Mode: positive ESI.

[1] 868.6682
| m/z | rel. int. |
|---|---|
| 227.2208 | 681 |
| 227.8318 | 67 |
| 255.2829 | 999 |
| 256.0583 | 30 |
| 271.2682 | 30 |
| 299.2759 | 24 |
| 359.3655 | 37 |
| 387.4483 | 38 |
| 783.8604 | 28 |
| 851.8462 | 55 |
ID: Tentative composition C46H94NO13+. A better scan would help confirm this. Some main peaks are unassigned, so the spectrum may be mixed. Retention time: 44.9 min.

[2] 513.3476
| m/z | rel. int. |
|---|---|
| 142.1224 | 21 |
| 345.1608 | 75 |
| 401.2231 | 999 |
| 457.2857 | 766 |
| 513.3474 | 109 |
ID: Tentative composition C32H50O3P+. Estimated probability 0.72. Retention time: 44.9 min.
Peaks:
  513.3474: precursor
  457.2857: C28H42O3P+
  401.2231: C24H34O3P+
  345.1608: C20H26O3P+
Chance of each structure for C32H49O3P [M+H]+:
  CC(C)COp1oc2c(C(C)(C)C)cc(C(C)(C)C)cc2c2cc(C(C)(C)C)cc(C(C)(C)C)c2o1: 12%
  CCCCOp1oc2c(C(C)(C)C)cc(C(C)(C)C)cc2c2cc(C(C)(C)C)cc(C(C)(C)C)c2o1 (in silico): 8%
  CC(C)COp1oc2c(CC(C)C)cc(CC(C)C)cc2c2cc(CC(C)C)cc(CC(C)C)c2o1: 4%
  none of these: 76%

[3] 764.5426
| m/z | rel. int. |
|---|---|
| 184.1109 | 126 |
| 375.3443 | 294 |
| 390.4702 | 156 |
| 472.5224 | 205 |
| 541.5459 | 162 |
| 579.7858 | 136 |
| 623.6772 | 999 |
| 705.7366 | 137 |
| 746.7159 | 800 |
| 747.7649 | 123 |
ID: Tentative composition C40H79NO10P+. Some main peaks are unassigned, so the spectrum may be mixed. Retention time: 44.9 min.

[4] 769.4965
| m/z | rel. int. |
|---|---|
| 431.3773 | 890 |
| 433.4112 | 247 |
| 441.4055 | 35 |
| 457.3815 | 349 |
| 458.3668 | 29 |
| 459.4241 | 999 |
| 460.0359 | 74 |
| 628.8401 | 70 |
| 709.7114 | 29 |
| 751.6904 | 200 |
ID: Tentative composition C40H75NaO10P+. Another ion of the same compound would help confirm this. Retention time: 45.0 min.

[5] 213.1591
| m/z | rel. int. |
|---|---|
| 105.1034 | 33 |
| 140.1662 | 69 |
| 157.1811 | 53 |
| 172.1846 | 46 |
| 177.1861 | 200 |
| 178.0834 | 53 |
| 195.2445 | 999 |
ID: Ion formula C11H21N2O2+; adduct and structure open. A better scan would help confirm this. Some main peaks are unassigned, so the spectrum may be mixed. Retention time: 45.1 min.

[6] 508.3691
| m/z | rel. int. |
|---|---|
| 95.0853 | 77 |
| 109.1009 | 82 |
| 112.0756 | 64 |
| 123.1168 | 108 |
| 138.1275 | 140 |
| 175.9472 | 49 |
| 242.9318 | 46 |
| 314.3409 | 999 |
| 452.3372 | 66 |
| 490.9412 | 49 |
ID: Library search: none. Ranked ion formulas (unconfirmed): C28H50N3O5+ (80% of fragment height). Low-mass fragments fit 138.1275 C9H16N+, 123.1168 C9H15+, 109.1009 C8H13+, 95.0853 C7H11+. Retention time: 45.1 min.

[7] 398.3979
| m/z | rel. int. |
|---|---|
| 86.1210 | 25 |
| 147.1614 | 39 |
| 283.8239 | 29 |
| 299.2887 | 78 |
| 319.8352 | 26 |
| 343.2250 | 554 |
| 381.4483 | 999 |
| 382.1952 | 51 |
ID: Tentative composition C25H52NO2+. Some main peaks are unassigned, so the spectrum may be mixed. Retention time: 45.1 min.

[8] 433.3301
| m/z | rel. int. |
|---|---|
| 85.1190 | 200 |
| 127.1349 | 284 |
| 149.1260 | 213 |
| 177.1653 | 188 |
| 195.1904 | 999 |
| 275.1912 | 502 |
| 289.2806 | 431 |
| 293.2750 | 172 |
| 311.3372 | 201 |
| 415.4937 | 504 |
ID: Tentative composition C27H45O4+. A better scan would help confirm this. Some main peaks are unassigned, so the spectrum may be mixed. Retention time: 45.2 min.

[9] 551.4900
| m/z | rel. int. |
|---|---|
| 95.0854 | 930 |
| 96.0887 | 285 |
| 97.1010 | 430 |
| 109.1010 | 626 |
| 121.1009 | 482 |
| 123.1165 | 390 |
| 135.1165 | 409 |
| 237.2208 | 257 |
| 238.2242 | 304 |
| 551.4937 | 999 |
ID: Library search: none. Formula: undetermined. Low-mass fragments fit 135.1165 C10H15+, 123.1165 C9H15+, 121.1009 C9H13+, 109.1010 C8H13+, 97.1010 C7H13+, 95.0854 C7H11+. Retention time: 45.2 min.

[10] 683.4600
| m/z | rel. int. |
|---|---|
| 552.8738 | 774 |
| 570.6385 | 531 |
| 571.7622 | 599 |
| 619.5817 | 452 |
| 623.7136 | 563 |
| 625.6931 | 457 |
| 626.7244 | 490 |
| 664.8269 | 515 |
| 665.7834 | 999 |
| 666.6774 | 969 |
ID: Ion formula C40H63N2O7+; adduct and structure open. Another ion of the same compound would help confirm this. Some main peaks are unassigned, so the spectrum may be mixed. Retention time: 45.3 min.

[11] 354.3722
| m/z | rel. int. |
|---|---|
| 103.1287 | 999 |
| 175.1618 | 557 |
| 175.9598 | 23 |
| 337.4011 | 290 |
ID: Tentative composition C23H48NO+. A better scan would help confirm this. Some main peaks are unassigned, so the spectrum may be mixed. Retention time: 45.4 min.

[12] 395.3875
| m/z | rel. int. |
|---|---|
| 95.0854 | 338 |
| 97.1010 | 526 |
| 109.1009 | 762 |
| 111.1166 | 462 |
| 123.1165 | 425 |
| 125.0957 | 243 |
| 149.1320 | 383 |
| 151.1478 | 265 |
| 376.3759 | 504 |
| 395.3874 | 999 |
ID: C26H51O2+; most likely C26H50O2 as [M+H]+. No structure assigned. Estimated probability 0.76. Retention time: 45.4 min.
Peaks:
  395.3874: precursor
  151.1478: C11H19+
  149.1320: C11H17+
  125.0957: C8H13O+
  123.1165: C9H15+
  111.1166: C8H15+
  109.1009: C8H13+
  97.1010: C7H13+
  95.0854: C7H11+

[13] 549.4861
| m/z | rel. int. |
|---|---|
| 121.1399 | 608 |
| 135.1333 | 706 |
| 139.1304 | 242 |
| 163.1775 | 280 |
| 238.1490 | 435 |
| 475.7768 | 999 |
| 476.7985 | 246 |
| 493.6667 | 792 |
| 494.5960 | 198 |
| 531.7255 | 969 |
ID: Ion formula C35H65O4+; adduct and structure open. A better scan would help confirm this. Retention time: 45.4 min.

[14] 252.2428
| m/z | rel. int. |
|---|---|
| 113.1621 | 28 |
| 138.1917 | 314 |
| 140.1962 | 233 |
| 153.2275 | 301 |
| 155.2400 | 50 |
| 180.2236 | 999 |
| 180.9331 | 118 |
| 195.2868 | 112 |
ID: Ion formula C15H30N3+; adduct and structure open. A better scan would help confirm this. Some main peaks are unassigned, so the spectrum may be mixed. Retention time: 45.5 min.

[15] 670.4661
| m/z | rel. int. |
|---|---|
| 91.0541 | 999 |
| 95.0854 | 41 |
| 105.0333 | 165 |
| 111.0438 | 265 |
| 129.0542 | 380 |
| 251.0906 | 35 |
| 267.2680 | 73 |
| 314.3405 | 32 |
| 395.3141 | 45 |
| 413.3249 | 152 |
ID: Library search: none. Ranked ion formulas (unconfirmed): C40H64NO7+ (97% of fragment height). Low-mass fragments fit 91.0541 C7H7+. Commonly read as 91.0541 (benzyl or tropylium), though other structures fit. Retention time: 45.5 min.

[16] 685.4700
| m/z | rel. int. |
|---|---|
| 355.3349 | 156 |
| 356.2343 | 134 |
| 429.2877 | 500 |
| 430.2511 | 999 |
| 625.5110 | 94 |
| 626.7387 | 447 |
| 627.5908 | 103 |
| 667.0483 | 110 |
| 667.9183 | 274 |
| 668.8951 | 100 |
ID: Reads as siloxane background ion. A better scan would help confirm this. Estimated probability 0.93. Retention time: 45.5 min.

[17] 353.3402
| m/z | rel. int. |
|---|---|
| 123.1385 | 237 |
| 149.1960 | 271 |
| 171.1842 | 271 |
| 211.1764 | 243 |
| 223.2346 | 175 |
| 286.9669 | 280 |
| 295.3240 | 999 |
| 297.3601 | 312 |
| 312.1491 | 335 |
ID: Ion formula C23H45O2+; adduct and structure open. A better scan would help confirm this. Some main peaks are unassigned, so the spectrum may be mixed. Retention time: 45.6 min.

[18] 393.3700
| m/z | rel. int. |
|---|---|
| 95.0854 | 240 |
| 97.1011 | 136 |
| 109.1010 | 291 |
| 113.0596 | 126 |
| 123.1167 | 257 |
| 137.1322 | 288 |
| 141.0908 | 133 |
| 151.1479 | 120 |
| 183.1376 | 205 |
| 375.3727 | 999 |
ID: Tentative composition C26H49O2+. A better scan would help confirm this. Estimated probability 0.76. Retention time: 45.6 min.
Peaks:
  183.1376: C11H19O2+
  151.1479: C11H19+
  141.0908: C8H13O2+
  137.1322: C10H17+
  123.1167: C9H15+
  113.0596: C6H9O2+
  109.1010: C8H13+
  97.1011: C7H13+
  95.0854: C7H11+

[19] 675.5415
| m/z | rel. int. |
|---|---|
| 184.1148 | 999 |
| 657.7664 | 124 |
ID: Tentative composition C37H76N2O6P+. A better scan would help confirm this. Some main peaks are unassigned, so the spectrum may be mixed. Retention time: 45.9 min.

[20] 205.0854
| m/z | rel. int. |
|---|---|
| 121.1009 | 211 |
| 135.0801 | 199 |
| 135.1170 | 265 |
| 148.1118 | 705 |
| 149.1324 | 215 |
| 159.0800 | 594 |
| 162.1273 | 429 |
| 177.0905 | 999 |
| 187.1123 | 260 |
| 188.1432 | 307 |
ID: Tentative composition C12H13O3+. Estimated probability 0.82. Retention time: 45.9 min.
Peaks:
  177.0905: C11H13O2+
  159.0800: C11H11O+
  135.0801: C9H11O+
  121.1009: C9H13+

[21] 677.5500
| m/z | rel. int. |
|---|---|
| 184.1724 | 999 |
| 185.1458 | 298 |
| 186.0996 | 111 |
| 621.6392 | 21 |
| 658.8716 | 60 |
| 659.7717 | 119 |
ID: Tentative composition C45H73O4+. A better scan would help confirm this. Some main peaks are unassigned, so the spectrum may be mixed. Retention time: 45.9 min.

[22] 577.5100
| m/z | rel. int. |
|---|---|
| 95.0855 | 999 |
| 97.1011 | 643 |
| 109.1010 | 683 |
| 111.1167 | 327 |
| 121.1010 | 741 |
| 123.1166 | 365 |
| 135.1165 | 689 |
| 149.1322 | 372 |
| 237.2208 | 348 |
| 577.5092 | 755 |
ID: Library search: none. Formula: undetermined. Low-mass fragments fit 149.1322 C11H17+, 135.1165 C10H15+, 123.1166 C9H15+, 121.1010 C9H13+, 111.1167 C8H15+, 109.1010 C8H13+, 97.1011 C7H13+, 95.0855 C7H11+. Retention time: 46.0 min.

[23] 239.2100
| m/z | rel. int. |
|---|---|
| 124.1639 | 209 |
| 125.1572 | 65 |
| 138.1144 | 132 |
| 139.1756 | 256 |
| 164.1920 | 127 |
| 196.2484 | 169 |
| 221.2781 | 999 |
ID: Ion formula C14H27N2O+; adduct and structure open. A better scan would help confirm this. Some main peaks are unassigned, so the spectrum may be mixed. Retention time: 46.0 min.

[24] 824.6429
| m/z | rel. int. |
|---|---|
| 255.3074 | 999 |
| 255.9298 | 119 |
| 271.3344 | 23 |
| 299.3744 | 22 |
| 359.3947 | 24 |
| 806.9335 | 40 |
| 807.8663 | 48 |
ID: Tentative composition C44H90NO12+. A better scan would help confirm this. Some main peaks are unassigned, so the spectrum may be mixed. Retention time: 46.2 min.

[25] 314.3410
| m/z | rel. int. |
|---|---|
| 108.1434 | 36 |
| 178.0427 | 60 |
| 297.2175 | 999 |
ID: Tentative composition C20H44NO+. Some main peaks are unassigned, so the spectrum may be mixed. Retention time: 46.3 min.

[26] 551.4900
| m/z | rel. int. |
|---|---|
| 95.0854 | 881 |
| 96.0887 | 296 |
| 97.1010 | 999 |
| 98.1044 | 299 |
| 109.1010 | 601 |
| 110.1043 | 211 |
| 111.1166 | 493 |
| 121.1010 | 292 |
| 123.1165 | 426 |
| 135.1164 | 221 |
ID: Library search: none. Formula: undetermined. Low-mass fragments fit 135.1164 C10H15+, 123.1165 C9H15+, 121.1010 C9H13+, 111.1166 C8H15+, 109.1010 C8H13+, 97.1010 C7H13+, 95.0854 C7H11+. Retention time: 46.5 min.

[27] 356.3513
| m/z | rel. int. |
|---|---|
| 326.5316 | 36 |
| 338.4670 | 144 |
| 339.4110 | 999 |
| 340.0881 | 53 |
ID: Tentative composition C22H46NO2+. A better scan would help confirm this. Some main peaks are unassigned, so the spectrum may be mixed. Retention time: 46.6 min.

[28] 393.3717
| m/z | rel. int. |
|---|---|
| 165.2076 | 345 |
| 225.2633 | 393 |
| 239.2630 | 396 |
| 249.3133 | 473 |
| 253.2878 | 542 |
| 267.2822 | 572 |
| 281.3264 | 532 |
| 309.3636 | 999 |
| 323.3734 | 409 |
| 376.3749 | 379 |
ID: Tentative composition C26H49O2+. A better scan would help confirm this. Some main peaks are unassigned, so the spectrum may be mixed. Retention time: 46.6 min.

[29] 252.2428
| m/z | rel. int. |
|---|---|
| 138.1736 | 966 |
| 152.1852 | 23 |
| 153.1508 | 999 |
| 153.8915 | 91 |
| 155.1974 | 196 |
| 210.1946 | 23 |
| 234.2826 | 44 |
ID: Ion formula C15H30N3+; adduct and structure open. A better scan would help confirm this. Some main peaks are unassigned, so the spectrum may be mixed. Retention time: 46.6 min.

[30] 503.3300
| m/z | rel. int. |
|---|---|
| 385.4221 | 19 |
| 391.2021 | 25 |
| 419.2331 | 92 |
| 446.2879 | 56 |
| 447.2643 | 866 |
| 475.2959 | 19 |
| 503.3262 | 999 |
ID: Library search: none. Ranked ion formulas (unconfirmed): C37H43O+ (80% of fragment height). Retention time: 46.7 min.

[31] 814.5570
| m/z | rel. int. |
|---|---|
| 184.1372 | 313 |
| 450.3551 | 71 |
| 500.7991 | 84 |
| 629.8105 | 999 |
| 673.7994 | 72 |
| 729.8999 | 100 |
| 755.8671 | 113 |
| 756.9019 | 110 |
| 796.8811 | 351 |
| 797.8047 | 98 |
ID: Tentative composition C44H81NO10P+. Another ion of the same compound would help confirm this. Some main peaks are unassigned, so the spectrum may be mixed. Retention time: 46.7 min.

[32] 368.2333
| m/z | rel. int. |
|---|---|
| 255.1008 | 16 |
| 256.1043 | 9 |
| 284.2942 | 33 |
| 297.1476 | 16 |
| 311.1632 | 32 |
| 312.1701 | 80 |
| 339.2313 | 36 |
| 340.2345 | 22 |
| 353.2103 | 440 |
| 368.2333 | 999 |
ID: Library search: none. Ranked ion formulas (unconfirmed): C22H30N3O2+ (78% of fragment height). Losses from the precursor: C4H8 to 312.1701. Retention time: 46.7 min.

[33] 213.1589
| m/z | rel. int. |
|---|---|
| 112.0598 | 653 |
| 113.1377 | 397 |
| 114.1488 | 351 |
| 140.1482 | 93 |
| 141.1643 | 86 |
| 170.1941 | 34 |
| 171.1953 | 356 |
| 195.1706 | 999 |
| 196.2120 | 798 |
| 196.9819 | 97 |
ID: Ion formula C11H21N2O2+; adduct and structure open. A better scan would help confirm this. Some main peaks are unassigned, so the spectrum may be mixed. Retention time: 46.8 min.

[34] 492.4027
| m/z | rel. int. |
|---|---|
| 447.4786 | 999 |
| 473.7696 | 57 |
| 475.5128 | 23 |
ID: Tentative composition C30H54NO4+. A better scan would help confirm this. Some main peaks are unassigned, so the spectrum may be mixed. Retention time: 46.8 min.

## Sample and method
Species: Homo sapiens
Mass spectrometer: LTQ Orbitrap Velos
Run details: time: 12 h; treatment: icMERS-CoV infection; material: primary human airway epithelial cells; method: lipidomics LC-MS/MS positive mode, HSS T3 column, LTQ Orbitrap Velos
Study: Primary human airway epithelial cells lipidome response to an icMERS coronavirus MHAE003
